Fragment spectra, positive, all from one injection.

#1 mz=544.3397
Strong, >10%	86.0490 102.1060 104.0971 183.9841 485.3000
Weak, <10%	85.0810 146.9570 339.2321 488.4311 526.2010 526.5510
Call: Best ion formula, uncertain: C26H52NNaO7P+. Another ion of the same compound would help confirm this. Elutes at 20.5 min.

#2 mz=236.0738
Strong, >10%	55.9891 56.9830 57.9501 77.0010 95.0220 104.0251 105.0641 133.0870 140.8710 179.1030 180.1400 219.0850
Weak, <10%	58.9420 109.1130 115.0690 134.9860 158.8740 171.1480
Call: Best ion formula, uncertain: C12H14NO2S+. This scan alone may not settle the call. Much of the strong signal is not assigned to this ion. Elutes at 20.5 min.

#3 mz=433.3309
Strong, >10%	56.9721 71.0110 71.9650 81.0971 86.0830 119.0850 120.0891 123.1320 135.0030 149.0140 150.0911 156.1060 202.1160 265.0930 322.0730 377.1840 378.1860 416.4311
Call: Best ion formula, uncertain: C27H45O4+. Much of the strong signal is not assigned to this ion. Elutes at 20.5 min.

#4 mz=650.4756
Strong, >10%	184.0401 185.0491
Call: Best ion formula, uncertain: C34H69NO8P+. This scan alone may not settle the call. Elutes at 20.5 min.

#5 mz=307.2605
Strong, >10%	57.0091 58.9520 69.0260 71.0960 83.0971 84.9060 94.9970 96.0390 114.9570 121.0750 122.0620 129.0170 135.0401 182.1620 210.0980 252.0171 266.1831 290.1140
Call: Best ion formula, uncertain: C18H36NaO2+. Another ion of the same compound would help confirm this. Much of the strong signal is not assigned to this ion. Elutes at 20.5 min.

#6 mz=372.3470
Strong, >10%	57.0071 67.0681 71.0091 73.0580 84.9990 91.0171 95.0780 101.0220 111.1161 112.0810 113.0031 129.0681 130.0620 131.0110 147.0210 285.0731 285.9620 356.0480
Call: Best ion formula, uncertain: C22H46NO3+. Much of the strong signal is not assigned to this ion. Elutes at 20.5 min.

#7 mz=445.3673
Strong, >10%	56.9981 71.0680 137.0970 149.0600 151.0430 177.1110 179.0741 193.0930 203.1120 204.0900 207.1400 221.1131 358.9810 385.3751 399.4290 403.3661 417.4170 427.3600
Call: Best ion formula, uncertain: C29H49O3+. Much of the strong signal is not assigned to this ion. Elutes at 20.5 min.

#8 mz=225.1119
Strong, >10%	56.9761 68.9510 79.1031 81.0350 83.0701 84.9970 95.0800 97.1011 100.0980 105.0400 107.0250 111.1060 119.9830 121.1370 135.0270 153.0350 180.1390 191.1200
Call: Composition C12H17O4+; not identified further. This scan alone may not settle the call. Much of the strong signal is not assigned to this ion. Elutes at 20.5 min.

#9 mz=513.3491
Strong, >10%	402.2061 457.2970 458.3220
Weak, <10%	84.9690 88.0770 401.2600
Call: Best ion formula, uncertain: C32H50O3P+. This scan alone may not settle the call. Elutes at 20.5 min.

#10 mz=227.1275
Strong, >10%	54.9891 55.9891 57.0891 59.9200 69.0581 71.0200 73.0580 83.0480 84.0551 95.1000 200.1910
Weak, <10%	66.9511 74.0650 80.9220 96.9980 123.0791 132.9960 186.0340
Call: Composition C12H19O4+; not identified further. This scan alone may not settle the call. Much of the strong signal is not assigned to this ion. Elutes at 20.5 min.

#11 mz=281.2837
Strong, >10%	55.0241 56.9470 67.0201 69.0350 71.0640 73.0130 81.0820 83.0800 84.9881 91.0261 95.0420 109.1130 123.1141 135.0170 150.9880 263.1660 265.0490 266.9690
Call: Composition C19H37O+; not identified further. This scan alone may not settle the call. Much of the strong signal is not assigned to this ion. Elutes at 20.5 min.

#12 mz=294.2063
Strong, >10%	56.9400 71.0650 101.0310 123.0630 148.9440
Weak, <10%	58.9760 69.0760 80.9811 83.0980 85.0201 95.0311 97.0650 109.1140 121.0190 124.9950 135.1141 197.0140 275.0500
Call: Best ion formula, uncertain: C17H28NO3+. Much of the strong signal is not assigned to this ion. Elutes at 20.5 min.

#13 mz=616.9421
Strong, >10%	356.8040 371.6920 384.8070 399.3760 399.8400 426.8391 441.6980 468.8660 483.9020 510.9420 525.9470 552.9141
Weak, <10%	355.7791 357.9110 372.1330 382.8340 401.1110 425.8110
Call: Reads as inorganic or metal-containing ion. Elutes at 20.5 min.

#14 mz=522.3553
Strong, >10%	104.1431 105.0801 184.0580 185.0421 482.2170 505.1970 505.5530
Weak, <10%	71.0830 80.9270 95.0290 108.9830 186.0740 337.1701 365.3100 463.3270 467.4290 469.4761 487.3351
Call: Composition C26H53NO7P+; not identified further. This scan alone may not settle the call. Much of the strong signal is not assigned to this ion. Elutes at 20.5 min.

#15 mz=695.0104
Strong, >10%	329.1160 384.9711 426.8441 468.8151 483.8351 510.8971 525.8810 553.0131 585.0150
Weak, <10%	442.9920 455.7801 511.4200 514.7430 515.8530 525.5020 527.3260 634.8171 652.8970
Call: Reads as inorganic or metal-containing ion. Elutes at 20.5 min.

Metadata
Species: Homo sapiens
Acquired on: Orbitrap Eclipse
Sample: method: MS/MS in quadrupole linear ion trap; material: plasma (NIST SRM 1950 reference material)
Project: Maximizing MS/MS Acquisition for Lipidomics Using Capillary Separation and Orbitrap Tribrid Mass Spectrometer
Keywords: lipidomics, nanoLC, tribrid instrument
